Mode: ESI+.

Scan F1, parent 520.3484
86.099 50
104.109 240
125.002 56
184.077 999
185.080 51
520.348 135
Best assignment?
C26H51NO7P+; most likely C26H50NO7P as [M+H]+. No structure assigned. Likely class: Glycerophospholipids. Observed at 6.4 min.
Annotated peaks: m/z 520.348 C26H51NO7P+ (precursor); m/z 184.077 C12H10NO+; m/z 125.002 C2H6O4P+; m/z 104.109 C5H14NO+; m/z 86.099 C5H12N+

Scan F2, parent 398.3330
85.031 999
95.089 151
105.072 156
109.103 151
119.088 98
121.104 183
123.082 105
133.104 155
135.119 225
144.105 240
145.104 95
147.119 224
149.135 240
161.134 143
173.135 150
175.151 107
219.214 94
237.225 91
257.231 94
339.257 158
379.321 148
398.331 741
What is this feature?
Composition C23H44NO4+; not identified further. This scan alone may not settle the call. Observed at 6.4 min.
Annotated peaks: m/z 398.331 C23H44NO4+ (precursor); m/z 339.257 C20H35O4+ (loss of C3H9N); m/z 219.214 C16H27+; m/z 173.135 C13H17+; m/z 161.134 C12H17+; m/z 147.119 C11H15+; m/z 135.119 C10H15+; m/z 123.082 C8H11O+; m/z 119.088 C9H11+; m/z 109.103 C8H13+; m/z 85.031 C4H5O2+

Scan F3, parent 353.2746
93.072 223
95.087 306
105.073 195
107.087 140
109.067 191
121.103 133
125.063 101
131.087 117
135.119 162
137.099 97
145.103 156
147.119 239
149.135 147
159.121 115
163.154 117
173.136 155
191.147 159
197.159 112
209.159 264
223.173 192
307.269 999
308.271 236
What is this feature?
Best ion formula, uncertain: C21H37O4+. This scan alone may not settle the call. Observed at 6.2 min.

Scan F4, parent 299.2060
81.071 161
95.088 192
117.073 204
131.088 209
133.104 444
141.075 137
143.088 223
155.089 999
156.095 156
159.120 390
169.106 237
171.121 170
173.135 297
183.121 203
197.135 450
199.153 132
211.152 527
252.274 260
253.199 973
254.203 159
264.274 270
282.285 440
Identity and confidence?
Candidate ion formulas, none certain: C17H31O2S+, score 0.25. Mass differences fit CH2O2 to 253.199. Observed at 6.2 min.

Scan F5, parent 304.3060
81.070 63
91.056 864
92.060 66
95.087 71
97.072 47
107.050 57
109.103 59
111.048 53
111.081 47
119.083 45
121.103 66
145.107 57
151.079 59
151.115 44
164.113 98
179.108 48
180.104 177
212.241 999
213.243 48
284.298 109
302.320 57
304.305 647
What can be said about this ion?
Mass differences fit HF to 284.298. Low-mass fragments fit 95.087 C7H11+. Observed at 6.4 min.

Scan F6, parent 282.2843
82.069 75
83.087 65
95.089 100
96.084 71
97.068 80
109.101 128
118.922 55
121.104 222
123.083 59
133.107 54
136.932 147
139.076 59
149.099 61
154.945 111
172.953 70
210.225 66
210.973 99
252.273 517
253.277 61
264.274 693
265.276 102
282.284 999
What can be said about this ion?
Mass differences fit H2O to 264.274, CH2O to 252.273. Observed at 6.1 min.

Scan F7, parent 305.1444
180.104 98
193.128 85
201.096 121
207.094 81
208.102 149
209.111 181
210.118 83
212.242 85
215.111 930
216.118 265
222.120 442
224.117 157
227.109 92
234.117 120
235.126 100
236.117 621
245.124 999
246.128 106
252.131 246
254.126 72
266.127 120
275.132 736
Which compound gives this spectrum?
Likely calcium adduct ion: CaC12H24N3O2Na+. Observed at 6.4 min.

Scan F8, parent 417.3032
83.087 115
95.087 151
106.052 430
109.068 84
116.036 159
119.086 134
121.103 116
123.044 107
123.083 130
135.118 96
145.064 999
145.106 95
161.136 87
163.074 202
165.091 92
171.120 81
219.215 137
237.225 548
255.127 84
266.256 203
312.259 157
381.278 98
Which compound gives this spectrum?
Low-mass fragments fit 135.118 C10H15+, 121.103 C9H13+, 95.087 C7H11+, 83.087 C6H11+. Observed at 6.3 min.

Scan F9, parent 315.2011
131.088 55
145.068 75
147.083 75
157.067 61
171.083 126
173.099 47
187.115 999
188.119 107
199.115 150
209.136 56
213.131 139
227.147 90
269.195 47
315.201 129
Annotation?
Candidate ion formulas, none certain: C17H31O3S+, score 0.50. If C17H31O3S+: fragments: 269.195 C16H29OS+, 227.147 C13H23OS+, 213.131 C12H21OS+, 209.136 C13H21S+, 199.115 C11H19OS+, 187.115 C10H19OS+, 171.083 C9H15OS+, 147.083 C7H15OS+, 145.068 C7H13OS+. Observed at 6.3 min.

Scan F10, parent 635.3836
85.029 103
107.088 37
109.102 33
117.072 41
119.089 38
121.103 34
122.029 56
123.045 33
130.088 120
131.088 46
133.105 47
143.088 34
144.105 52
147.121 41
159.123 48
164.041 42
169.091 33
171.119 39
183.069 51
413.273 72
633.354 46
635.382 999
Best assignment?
Low-mass fragments fit 121.103 C9H13+, 107.088 C8H11+. Observed at 6.2 min.

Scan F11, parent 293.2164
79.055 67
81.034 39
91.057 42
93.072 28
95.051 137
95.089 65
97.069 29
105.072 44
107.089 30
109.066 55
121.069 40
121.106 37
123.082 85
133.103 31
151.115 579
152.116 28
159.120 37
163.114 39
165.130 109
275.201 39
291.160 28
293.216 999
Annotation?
Low-mass fragments fit 165.130 C11H17O+, 79.055 C6H7+. Observed at 6.3 min.

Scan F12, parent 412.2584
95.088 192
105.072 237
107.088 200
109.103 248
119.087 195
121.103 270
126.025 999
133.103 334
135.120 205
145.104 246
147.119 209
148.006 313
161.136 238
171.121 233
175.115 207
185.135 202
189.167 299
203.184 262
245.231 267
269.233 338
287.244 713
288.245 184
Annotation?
A weak lead: FA 20:4 amide of taurine, C22H37NO4S, [M+H]+. Observed at 6.5 min.
Annotated peaks: m/z 287.244 C17H35OS+; m/z 269.233 C17H33S+; m/z 245.231 C15H33S+; m/z 203.184 C12H27S+; m/z 175.115 C9H19OS+; m/z 171.121 C10H19S+; m/z 161.136 C9H21S+; m/z 148.006 C4H6NO3S+; m/z 147.119 C11H15+; m/z 121.103 C9H13+; m/z 119.087 C9H11+; m/z 109.103 C8H13+; m/z 95.088 C7H11+

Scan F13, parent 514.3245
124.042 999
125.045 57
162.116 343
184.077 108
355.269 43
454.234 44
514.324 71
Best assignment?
Best ion formula, uncertain: C30H44NO6+. This scan alone may not settle the call. Observed at 6.1 min.
Chance of each structure for C30H43NO6 [M+H]+: 0.25 CC(CCC(=O)O)C1CCC2C3C(O)CC4CC(OC(=O)c5ccncc5)CCC4(C)C3CC(O)C12C; 0.04 CC(CCC(=O)O)C1CCC2C3C(O)CC4CC(OC(=O)c5cccnc5)CCC4(C)C3CC(O)C12C (in silico); 0.03 CC(CCC(=O)OC(=O)c1ccccn1)C1CCC2C3C(O)CC4CC(O)CCC4(C)C3CC(O)C12C; 0.68 something else
Annotated peaks: m/z 184.077 C12H10NO+; m/z 124.042 C6H6NO2+

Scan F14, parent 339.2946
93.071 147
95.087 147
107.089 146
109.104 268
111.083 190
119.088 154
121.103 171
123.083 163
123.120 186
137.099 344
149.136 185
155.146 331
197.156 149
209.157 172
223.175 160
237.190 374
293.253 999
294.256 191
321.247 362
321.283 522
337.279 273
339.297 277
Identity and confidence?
Composition C21H39O3+; not identified further. This scan alone may not settle the call. Much of the strong signal is not assigned to this ion. Observed at 6.5 min.

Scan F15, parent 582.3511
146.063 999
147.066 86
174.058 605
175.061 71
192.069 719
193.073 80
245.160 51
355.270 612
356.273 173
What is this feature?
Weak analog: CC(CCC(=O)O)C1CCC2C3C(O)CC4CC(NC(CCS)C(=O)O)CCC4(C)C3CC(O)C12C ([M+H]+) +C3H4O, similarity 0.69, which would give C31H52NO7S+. Candidate ion formulas, none certain: C31H52NO7S+, score 0.09. Observed at 6.2 min.

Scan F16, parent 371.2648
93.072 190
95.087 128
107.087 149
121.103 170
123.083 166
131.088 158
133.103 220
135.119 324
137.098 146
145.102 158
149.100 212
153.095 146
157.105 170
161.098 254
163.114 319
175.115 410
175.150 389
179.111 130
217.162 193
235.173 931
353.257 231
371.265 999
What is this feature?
Candidate ion formulas, none certain: C21H39O3S+, score 0.19. Mass differences fit H2O to 353.257. Low-mass fragments fit 145.102 C11H13+, 135.119 C10H15+, 123.083 C8H11O+, 121.103 C9H13+, 107.087 C8H11+, 95.087 C7H11+, 93.072 C7H9+. Observed at 6.6 min.

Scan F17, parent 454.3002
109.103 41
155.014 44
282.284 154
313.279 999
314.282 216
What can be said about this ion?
Composition C21H45NO7P+; not identified further. Much of the strong signal is not assigned to this ion. Observed at 6.5 min.

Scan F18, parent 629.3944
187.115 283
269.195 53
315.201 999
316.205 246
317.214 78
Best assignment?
Best ion formula, uncertain: C40H53O6+. Another ion of the same compound would help confirm this. Much of the strong signal is not assigned to this ion. Observed at 6.3 min.

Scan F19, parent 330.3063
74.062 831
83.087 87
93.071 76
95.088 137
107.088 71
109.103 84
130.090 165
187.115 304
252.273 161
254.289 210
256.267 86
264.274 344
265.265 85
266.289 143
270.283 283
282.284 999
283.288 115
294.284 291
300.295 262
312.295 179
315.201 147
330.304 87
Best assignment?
Mass differences fit H2O to 312.295, CH2O to 300.295, 2 H2O to 294.284, C2H4O2 to 270.283. Low-mass fragments fit 109.103 C8H13+, 107.088 C8H11+, 95.088 C7H11+, 93.071 C7H9+, 83.087 C6H11+, 74.062 C3H8NO+. Observed at 6.3 min.

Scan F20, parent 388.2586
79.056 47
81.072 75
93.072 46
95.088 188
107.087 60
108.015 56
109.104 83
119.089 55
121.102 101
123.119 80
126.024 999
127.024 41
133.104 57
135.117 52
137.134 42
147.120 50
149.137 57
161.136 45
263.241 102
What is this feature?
Low-mass fragments fit 121.102 C9H13+, 107.087 C8H11+, 95.088 C7H11+. Observed at 6.5 min.

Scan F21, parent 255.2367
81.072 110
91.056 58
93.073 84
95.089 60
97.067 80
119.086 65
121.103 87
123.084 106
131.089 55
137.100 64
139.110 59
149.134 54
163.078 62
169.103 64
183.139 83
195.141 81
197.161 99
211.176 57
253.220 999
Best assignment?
Low-mass fragments fit 81.072 C6H9+. Observed at 6.5 min.

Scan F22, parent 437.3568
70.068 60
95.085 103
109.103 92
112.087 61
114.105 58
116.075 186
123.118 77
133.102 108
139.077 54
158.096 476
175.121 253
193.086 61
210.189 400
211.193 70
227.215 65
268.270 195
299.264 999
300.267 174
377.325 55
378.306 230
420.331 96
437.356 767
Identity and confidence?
Candidate ion formulas, none certain: C29H45N2O+, score 0.37. Low-mass fragments fit 123.118 C9H15+, 109.103 C8H13+. Observed at 6.2 min.

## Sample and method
Source: Mus musculus
Acquired on: maXis
Preparation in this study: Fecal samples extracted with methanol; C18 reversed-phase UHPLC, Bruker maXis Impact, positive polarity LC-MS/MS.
Extract: methanol
Material: feces
Method: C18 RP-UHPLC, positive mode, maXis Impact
Dataset: SEED Mouse Fecal
Tags: mouse, fecal, SEED
Accession: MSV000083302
